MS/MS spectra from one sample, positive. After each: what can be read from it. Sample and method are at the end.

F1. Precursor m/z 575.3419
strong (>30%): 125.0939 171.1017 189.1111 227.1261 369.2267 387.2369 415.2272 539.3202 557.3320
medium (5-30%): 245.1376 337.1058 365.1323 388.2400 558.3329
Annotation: Best ion formula, uncertain: C29H51O11+. This scan alone may not settle the call. Retention 5.0 min.

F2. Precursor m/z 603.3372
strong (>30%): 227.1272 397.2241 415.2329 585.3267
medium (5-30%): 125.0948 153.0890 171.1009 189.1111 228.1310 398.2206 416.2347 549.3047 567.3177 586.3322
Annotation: Ion formula C30H51O12+; adduct and structure open. This scan alone may not settle the call. Retention 5.1 min.

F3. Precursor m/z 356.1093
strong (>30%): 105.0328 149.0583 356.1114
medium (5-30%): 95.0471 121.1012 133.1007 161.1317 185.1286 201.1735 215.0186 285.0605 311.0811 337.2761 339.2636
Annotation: Tentative formulas, best first: C15H22N3O3S2+, score 0.17. Low-mass fragments fit 161.1317 C12H17+, 133.1007 C10H13+, 121.1012 C9H13+. Retention 5.3 min.

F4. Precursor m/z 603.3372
strong (>30%): 227.1277 397.2211 [C21H33O7+] 415.2316 [C21H35O8+ (loss of C9H16O4)] 567.3140 [C30H47O10+ (loss of 2 H2O)] 585.3256 [C30H49O11+ (loss of H2O)]
medium (5-30%): 125.0941 171.0997 [C9H15O3+] 189.1111 [C9H17O4+] 228.1294 245.1383 398.2255 416.2368 568.3176 586.3315
Annotation: Best ion formula, uncertain: C30H51O12+. Retention 5.1 min.

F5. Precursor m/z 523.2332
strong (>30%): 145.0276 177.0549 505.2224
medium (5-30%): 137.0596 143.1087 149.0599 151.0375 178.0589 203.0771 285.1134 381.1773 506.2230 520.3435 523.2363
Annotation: Low-mass fragments fit 137.0596 C8H9O2+. Retention 5.2 min.

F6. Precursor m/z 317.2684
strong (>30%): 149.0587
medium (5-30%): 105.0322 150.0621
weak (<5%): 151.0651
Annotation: Likely formula C18H36O4 ([M+H]+, ion C18H37O4+). Retention 5.4 min.

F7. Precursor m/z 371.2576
strong (>30%): 145.0273 [C9H5O2+] 177.0536 [C10H9O3+ (loss of C14H26)] 285.1118 325.2527 369.1322 371.2596 [precursor]
medium (5-30%): 117.0328 [C8H5O+] 147.1166 [C11H15+] 161.0601 178.0582 245.0813 253.0869 286.1164 353.2493
Annotation: Ion formula C24H35O3+; adduct and structure open. This scan alone may not settle the call. Retention 5.0 min.

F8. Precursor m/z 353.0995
strong (>30%): 233.0778 [C11H14NaO4+ (loss of C7H4O2)] 353.0993 [precursor]
medium (5-30%): 234.0813
weak (<5%): 235.0803 261.2220
Annotation: Likely formula C18H18O6 ([M+Na]+, ion C18H18NaO6+). Retention 5.4 min.
Ranked candidates for C18H18O6 [M+Na]+: 22% O=C(OCCOCCOC(=O)c1ccccc1O)c1ccccc1 (in silico) | 78% something else

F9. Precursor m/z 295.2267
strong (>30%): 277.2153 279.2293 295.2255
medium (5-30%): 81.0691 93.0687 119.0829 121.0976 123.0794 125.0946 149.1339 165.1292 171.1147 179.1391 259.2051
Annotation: Ion formula C18H31O3+; adduct and structure open. Retention 5.2 min.

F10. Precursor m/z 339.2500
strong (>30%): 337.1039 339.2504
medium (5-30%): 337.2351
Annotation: Best ion formula, uncertain: C18H36NaO4+. Some main peaks are unassigned, so the spectrum may be mixed. Retention 5.5 min.

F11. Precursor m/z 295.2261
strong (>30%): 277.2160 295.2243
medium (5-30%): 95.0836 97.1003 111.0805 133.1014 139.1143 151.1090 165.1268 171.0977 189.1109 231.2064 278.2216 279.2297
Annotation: Ion formula C18H31O3+; adduct and structure open. Retention 5.1 min.

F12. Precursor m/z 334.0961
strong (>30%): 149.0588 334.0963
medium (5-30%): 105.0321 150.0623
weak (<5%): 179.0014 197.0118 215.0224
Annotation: Unassigned. Retention 5.3 min.

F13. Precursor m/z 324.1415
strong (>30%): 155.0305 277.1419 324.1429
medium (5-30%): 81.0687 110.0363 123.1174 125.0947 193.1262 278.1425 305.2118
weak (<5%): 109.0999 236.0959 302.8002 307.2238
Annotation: Low-mass fragments fit 109.0999 C8H13+. Retention 5.1 min.

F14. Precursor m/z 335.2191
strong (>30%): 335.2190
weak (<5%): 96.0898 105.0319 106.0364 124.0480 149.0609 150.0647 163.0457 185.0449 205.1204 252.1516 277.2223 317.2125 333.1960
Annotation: Ion formula C18H32NaO4+; adduct and structure open. This scan alone may not settle the call. Retention 5.1 min.

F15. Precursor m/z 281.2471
strong (>30%): 81.0685 [C6H9+] 83.0845 [C6H11+ (loss of C12H22O2)] 95.0843 [C7H11+ (loss of C11H22O2)] 97.0998 [C7H13+ (loss of C11H20O2)] 111.1142 245.2273 263.2357 [C18H31O+ (loss of H2O)] 281.2467 [precursor]
medium (5-30%): 85.0992 133.1004 [C10H13+ (loss of C8H20O2)] 151.1132 155.1429 [C10H19O+ (loss of C8H14O)] 221.2225 264.2409
Annotation: Ion formula C18H33O2+; adduct and structure open. Likely class: Fatty Acyls. Retention 5.4 min.

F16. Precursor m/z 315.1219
strong (>30%): 149.0590 [C9H9O2+ (loss of C9H10O3)]
medium (5-30%): 105.0323 [C7H5O+] 150.0622
Annotation: Tentatively Diethylene glycol dibenzoate, O=C(OCCOCCOC(=O)c1ccccc1)c1ccccc1 (C18H18O5, [M+H]+). Retention 5.3 min.
Ranked candidates for C18H18O5 [M+H]+: 62% Diethylene glycol dibenzoate, O=C(OCCOCCOC(=O)c1ccccc1)c1ccccc1 | 38% something else

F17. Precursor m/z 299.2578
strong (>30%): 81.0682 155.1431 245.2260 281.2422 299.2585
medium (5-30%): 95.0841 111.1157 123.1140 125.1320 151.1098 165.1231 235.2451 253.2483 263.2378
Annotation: Precursor loses 3 H2O to 245.2260. Low-mass fragments fit 125.1320 C9H17+, 111.1157 C8H15+. Retention 5.5 min.

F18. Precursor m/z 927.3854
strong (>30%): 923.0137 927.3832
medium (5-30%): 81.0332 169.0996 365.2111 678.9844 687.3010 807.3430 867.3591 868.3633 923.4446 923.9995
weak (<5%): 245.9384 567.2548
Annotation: Precursor loses C2H4O2 to 867.3591. Low-mass fragments fit 169.0996 C13H13+, 81.0332 C5H5O+. Retention 5.2 min.

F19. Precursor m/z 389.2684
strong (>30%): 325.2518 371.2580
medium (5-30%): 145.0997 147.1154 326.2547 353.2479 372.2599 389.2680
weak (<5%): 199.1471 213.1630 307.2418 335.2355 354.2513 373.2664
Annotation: Ion formula C24H37O4+; adduct and structure open. This scan alone may not settle the call. Retention 5.0 min.

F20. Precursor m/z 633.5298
strong (>30%): 149.0590 [C9H9O2+]
medium (5-30%): 150.0622 263.2393 281.2460 [C18H33O2+] 282.2502 299.2576 [C18H35O3+] 300.2612 317.2677 [C18H37O4+] 337.1015
weak (<5%): 193.1575 245.2271 315.1228 338.1102 631.3738
Annotation: Best ion formula, uncertain: C36H73O8+. Retention 5.4 min.
Ranked candidates for C18H36O4 [2M+H]+: 30% 9,10-Dihydroxystearic acid, CCCCCCCCC(O)C(O)CCCCCCCC(=O)O | 70% something else

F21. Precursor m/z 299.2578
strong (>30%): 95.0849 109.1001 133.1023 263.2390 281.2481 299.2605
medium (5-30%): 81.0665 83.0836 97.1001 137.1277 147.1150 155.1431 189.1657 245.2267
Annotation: Low-mass fragments fit 109.1001 C8H13+, 97.1001 C7H13+, 95.0849 C7H11+. Retention 5.4 min.

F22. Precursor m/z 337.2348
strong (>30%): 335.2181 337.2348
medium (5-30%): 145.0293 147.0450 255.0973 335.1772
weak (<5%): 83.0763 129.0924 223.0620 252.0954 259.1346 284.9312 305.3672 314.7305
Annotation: Best ion formula, uncertain: C18H34NaO4+. This scan alone may not settle the call. Retention 5.1 min.

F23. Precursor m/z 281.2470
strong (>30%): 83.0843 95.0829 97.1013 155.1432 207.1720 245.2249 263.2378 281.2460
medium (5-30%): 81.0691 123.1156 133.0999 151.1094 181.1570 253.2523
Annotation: Ion formula C18H33O2+; adduct and structure open. This scan alone may not settle the call. Retention 5.3 min.

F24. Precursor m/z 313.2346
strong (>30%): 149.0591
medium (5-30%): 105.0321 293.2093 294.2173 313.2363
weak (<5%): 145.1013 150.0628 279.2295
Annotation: Ion formula C16H34NaO4+; adduct and structure open. Another ion of the same compound would help confirm this. Retention 5.5 min.

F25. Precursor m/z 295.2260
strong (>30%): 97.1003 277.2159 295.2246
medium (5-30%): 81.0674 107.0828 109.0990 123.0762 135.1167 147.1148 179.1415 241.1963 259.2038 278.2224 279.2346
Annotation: Ion formula C18H31O3+; adduct and structure open. Retention 5.1 min.

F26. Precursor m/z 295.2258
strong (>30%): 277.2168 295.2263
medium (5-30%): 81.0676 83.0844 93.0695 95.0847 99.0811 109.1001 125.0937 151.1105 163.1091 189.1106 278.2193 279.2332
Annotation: Ion formula C18H31O3+; adduct and structure open. Retention 5.2 min.

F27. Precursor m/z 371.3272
strong (>30%): 268.2626 [C17H34NO+ (loss of C4H9NO2)]
medium (5-30%): 145.0257 149.0589 [C9H9O2+] 177.0532 269.2654 285.1109 369.1314 371.3253 [precursor]
weak (<5%): 117.0320 134.0355 146.0312 161.0583 178.0566 286.1135
Annotation: Best ion formula, uncertain: C21H43N2O3+. This scan alone may not settle the call. Retention 5.1 min.

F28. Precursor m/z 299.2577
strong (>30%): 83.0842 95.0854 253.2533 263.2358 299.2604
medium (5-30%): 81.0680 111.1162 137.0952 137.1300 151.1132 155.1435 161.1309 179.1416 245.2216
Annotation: Precursor loses 2 H2O to 263.2358. Low-mass fragments fit 111.1162 C8H15+, 95.0854 C7H11+. Retention 5.3 min.

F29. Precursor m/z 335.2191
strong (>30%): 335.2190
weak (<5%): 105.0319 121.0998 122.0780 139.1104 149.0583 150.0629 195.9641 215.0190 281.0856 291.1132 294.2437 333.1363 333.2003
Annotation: Best ion formula, uncertain: C18H32NaO4+. Retention 5.2 min.

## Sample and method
Organism or sample type: Homo sapiens
Acquired on: maXis
Material: feces
Dataset: Danone fermentation study
Tags: fecal, fermentation, fermented foods
